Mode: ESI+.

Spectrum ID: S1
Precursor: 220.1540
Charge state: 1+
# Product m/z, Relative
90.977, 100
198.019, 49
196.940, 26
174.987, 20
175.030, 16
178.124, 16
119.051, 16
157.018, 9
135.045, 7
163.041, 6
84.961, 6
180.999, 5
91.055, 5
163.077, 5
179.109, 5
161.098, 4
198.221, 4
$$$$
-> Tentative composition C10H22NO4+. Much of the strong signal is not assigned to this ion. Retention time: 1.3 min.

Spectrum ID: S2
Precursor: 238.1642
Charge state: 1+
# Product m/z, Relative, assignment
89.060, 100, C4H9O2+
195.125, 43, 
133.086, 41, C6H13O3+
216.058, 25, 
84.961, 18, 
192.951, 9, 
107.071, 8, C4H11O3+
214.925, 8, 
215.966, 7, 
90.978, 7, 
200.920, 7, 
81.071, 7, C6H9+
95.087, 6, 
200.069, 6, 
193.950, 5, 
87.045, 5, 
$$$$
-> Ion C10H24NO5+, likely [M+NH4]+ of C10H20O5; structure open. (p = 0.83). Retention time: 1.2 min.
Ranked candidates: 15-Crown-5, C1COCCOCCOCCOCCO1 as [M+NH4]+, p=34% | 2-[2-[2-[2-(2-aminoethoxy)ethoxy]ethoxy]ethoxy]ethanol, NCCOCCOCCOCCOCCO as [M+H]+, p=12% | not listed, p=54%

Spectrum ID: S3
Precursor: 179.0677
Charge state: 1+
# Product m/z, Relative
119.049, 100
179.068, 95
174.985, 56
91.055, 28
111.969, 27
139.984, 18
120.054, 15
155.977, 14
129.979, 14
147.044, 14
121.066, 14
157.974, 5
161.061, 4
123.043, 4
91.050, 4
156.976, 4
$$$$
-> The ion is C8H12NaO3+. This ion alone may not settle the call. Retention time: 1.3 min.

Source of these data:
Listed for the study as a whole: Homo sapiens, environmental samples
Instrument: Orbitrap (Q-Exactive)
Study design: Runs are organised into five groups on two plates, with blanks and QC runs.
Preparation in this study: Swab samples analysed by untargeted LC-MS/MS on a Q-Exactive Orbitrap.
Material: swab
MassIVE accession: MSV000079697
